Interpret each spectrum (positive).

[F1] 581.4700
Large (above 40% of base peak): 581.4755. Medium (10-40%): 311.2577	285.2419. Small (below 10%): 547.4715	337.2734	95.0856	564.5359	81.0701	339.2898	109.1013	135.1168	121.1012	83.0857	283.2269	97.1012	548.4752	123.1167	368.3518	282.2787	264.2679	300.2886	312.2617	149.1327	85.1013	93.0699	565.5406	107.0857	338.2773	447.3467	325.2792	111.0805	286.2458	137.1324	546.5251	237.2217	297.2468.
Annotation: Small ions: 149.1327 C11H17+, 137.1324 C10H17+, 109.1013 C8H13+, 107.0857 C8H11+, 97.1012 C7H13+, 95.0856 C7H11+, 93.0699 C7H9+, 85.1013 C6H13+, 83.0857 C6H11+, 81.0701 C6H9+. tR 9.9 min.

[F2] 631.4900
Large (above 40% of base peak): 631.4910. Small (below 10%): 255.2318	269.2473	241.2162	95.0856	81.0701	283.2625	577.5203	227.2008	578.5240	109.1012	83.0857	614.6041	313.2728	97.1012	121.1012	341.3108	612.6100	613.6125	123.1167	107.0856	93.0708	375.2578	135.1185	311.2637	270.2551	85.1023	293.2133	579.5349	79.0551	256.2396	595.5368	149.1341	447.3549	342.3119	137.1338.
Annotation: Formula candidates: C34H67N2O8+, score 0.18; C39H67O6+, score 0.09. Small ions: 109.1012 C8H13+, 107.0856 C8H11+, 97.1012 C7H13+, 95.0856 C7H11+, 93.0708 C7H9+, 83.0857 C6H11+, 81.0701 C6H9+, 79.0551 C6H7+. tR 9.9 min.

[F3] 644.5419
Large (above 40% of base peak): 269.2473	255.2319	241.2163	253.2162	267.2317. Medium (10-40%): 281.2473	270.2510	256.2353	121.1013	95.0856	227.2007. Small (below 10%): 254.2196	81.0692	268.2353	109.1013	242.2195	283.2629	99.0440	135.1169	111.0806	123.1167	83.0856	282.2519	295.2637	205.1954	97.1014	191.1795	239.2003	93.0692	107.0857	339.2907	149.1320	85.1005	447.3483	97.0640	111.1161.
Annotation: Formula candidates: C44H70NO2+, score 0.10. Small ions: 111.0806 C7H11O+, 109.1013 C8H13+, 95.0856 C7H11+, 83.0856 C6H11+, 81.0692 C6H9+. tR 9.8 min.

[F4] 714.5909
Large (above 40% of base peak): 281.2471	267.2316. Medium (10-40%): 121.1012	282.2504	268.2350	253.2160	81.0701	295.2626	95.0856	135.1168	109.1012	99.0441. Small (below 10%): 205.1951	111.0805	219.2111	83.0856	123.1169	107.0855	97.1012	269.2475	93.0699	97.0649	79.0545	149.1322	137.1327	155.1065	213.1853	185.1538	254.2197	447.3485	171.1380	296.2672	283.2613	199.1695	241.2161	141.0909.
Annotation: Small ions: 111.0805 C7H11O+, 109.1012 C8H13+, 107.0855 C8H11+, 97.1012 C7H13+, 97.0649 C6H9O+, 95.0856 C7H11+, 93.0699 C7H9+, 83.0856 C6H11+, 81.0701 C6H9+. tR 9.8 min.

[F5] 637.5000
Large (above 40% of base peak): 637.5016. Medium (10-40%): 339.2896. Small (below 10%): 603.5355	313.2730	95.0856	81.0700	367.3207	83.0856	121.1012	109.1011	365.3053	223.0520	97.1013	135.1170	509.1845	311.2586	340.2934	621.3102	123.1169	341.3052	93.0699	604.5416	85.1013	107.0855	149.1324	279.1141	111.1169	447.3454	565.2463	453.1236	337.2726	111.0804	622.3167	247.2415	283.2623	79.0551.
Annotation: Small ions: 149.1324 C11H17+, 111.1169 C8H15+, 109.1011 C8H13+, 107.0855 C8H11+, 97.1013 C7H13+, 95.0856 C7H11+, 93.0699 C7H9+, 85.1013 C6H13+, 83.0856 C6H11+, 81.0700 C6H9+. tR 9.9 min.

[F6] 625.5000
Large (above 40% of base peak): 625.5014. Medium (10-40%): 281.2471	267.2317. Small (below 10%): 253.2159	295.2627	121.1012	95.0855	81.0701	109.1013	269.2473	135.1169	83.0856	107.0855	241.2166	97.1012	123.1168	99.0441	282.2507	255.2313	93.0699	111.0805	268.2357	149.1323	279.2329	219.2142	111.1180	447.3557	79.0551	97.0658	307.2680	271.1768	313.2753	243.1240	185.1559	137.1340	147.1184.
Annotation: Formula candidates: C37H69O7+, score 0.24. Small ions: 149.1323 C11H17+, 109.1013 C8H13+, 107.0855 C8H11+, 99.0441 C5H7O2+, 97.1012 C7H13+, 95.0855 C7H11+, 93.0699 C7H9+, 83.0856 C6H11+, 81.0701 C6H9+, 79.0551 C6H7+. tR 9.9 min.

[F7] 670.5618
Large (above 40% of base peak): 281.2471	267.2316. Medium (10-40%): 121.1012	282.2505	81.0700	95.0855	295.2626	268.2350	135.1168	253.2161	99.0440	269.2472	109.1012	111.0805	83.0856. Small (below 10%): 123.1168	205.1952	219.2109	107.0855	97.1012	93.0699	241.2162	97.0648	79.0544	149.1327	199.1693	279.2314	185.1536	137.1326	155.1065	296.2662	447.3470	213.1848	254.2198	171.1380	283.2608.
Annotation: Ion formula probably C39H76NO7+. tR 9.9 min.
Fragment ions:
- 295.2626 = C19H35O2+
- 281.2471 = C18H33O2+
- 279.2314 = C18H31O2+
- 269.2472 = C17H33O2+
- 267.2316 = C17H31O2+
- 253.2161 = C16H29O2+
- 241.2162 = C15H29O2+
- 219.2109 = C16H27+
- 205.1952 = C15H25+
- 199.1693 = C12H23O2+
- 185.1536 = C11H21O2+
- 155.1065 = C9H15O2+
- 149.1327 = C11H17+
- 137.1326 = C10H17+
- 111.0805 = C7H11O+
- 109.1012 = C8H13+
- 107.0855 = C8H11+
- 99.0440 = C5H7O2+
- 97.1012 = C7H13+
- 97.0648 = C6H9O+
- 95.0855 = C7H11+
- 93.0699 = C7H9+
- 83.0856 = C6H11+
- 81.0700 = C6H9+
- 79.0544 = C6H7+

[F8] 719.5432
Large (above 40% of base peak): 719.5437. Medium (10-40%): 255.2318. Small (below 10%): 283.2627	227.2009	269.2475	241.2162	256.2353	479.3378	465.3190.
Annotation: Formula candidates: C43H75O8+, score 0.41. tR 9.8 min.

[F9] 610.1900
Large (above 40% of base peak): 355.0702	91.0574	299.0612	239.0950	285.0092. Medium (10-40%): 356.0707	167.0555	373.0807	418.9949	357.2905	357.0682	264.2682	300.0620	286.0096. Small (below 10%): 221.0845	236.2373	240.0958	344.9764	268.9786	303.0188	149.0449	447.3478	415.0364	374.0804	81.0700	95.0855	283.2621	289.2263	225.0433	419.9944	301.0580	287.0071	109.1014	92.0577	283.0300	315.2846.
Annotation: Reads as siloxane background ion. Estimated probability 0.95. tR 9.8 min.

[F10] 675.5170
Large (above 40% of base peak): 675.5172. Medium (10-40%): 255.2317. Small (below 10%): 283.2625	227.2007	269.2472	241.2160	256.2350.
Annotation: Formula candidates: C41H71O7+, score 0.52; C36H71N2O9+, score 0.08. The first would be C41H70O7 as [M+H]+. Assuming C41H71O7+: peaks explained: 283.2625 C18H35O2+, 269.2472 C17H33O2+, 255.2317 C16H31O2+, 241.2160 C15H29O2+, 227.2007 C14H27O2+. tR 9.9 min.

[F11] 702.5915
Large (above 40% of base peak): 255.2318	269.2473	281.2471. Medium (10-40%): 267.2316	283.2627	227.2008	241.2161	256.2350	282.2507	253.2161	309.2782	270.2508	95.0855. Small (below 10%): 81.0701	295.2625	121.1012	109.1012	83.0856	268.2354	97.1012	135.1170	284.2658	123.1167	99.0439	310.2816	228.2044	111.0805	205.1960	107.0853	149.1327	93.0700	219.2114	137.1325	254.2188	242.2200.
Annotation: Formula candidates: C40H80NO8+, score 0.17. Small ions: 109.1012 C8H13+, 97.1012 C7H13+, 95.0855 C7H11+, 83.0856 C6H11+, 81.0701 C6H9+. tR 9.9 min.

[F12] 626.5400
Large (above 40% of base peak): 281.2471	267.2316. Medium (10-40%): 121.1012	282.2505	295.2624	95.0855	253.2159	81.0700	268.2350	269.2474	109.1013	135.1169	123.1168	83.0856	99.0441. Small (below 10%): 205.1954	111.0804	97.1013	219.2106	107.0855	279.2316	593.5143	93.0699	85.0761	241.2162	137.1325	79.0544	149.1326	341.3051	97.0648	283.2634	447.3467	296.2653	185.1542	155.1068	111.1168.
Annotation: Small ions: 137.1325 C10H17+, 109.1013 C8H13+, 107.0855 C8H11+, 97.1013 C7H13+, 95.0855 C7H11+, 93.0699 C7H9+, 85.0761 C4H9N2+, 83.0856 C6H11+, 81.0700 C6H9+, 79.0544 C6H7+. tR 9.9 min.

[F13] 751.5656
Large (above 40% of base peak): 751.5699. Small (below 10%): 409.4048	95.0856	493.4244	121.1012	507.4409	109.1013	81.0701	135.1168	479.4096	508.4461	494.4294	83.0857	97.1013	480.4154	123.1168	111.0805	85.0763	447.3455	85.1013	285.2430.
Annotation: Formula candidates: C51H75O4+, score 0.24. Small ions: 111.0805 C7H11O+, 109.1013 C8H13+, 97.1013 C7H13+, 95.0856 C7H11+, 85.1013 C6H13+, 85.0763 C4H9N2+, 83.0857 C6H11+, 81.0701 C6H9+. tR 9.9 min.

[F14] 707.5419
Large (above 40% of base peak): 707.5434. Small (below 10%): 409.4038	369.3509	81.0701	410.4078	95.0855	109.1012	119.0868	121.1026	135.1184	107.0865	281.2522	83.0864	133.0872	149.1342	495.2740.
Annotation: Small ions: 109.1012 C8H13+, 95.0855 C7H11+, 83.0864 C6H11+, 81.0701 C6H9+. tR 9.9 min.

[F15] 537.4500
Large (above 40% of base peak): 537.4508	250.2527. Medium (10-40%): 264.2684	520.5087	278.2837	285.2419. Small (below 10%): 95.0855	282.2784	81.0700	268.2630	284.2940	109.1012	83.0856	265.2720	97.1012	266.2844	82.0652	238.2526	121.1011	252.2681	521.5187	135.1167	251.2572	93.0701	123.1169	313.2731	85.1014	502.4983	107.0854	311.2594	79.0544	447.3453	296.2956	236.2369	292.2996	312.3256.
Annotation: Small ions: 109.1012 C8H13+, 97.1012 C7H13+, 95.0855 C7H11+, 93.0701 C7H9+, 85.1014 C6H13+, 83.0856 C6H11+, 82.0652 C5H8N+, 81.0700 C6H9+. tR 9.9 min.

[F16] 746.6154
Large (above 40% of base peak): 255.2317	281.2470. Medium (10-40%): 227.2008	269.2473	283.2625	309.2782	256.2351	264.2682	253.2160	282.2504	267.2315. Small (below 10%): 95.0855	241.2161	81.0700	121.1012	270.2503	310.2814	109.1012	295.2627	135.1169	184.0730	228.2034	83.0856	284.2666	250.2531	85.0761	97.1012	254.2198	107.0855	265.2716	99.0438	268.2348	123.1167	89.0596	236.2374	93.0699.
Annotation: Formula candidates: C42H84NO9+, score 0.67; C41H85N3O6P+, score 0.19. The first would be C42H83NO9 as [M+H]+. Assuming C42H84NO9+: assigned ions: 309.2782 C20H37O2+, 295.2627 C19H35O2+, 283.2625 C18H35O2+, 281.2470 C18H33O2+, 269.2473 C17H33O2+, 267.2315 C17H31O2+, 264.2682 C18H34N+, 255.2317 C16H31O2+, 253.2160 C16H29O2+, 241.2161 C15H29O2+, 227.2008 C14H27O2+, 109.1012 C8H13+, 95.0855 C7H11+, 83.0856 C6H11+, 81.0700 C6H9+. tR 9.9 min.

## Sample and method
The study covers: Homo sapiens, Propionibacterium acnes
MS platform: Q Exactive
Preparation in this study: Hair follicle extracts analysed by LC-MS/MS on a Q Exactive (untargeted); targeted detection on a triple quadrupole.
Study design: Hair follicle extracts were analysed to detect propimycin, a cyclic peptide potentially produced by Propionibacterium acnes in skin pores. Untargeted LC-MS was combined with targeted analysis. Samples include patient follicle extracts, colony samples, blanks and standards.
Project: hair follicles propimycin detection
Tags: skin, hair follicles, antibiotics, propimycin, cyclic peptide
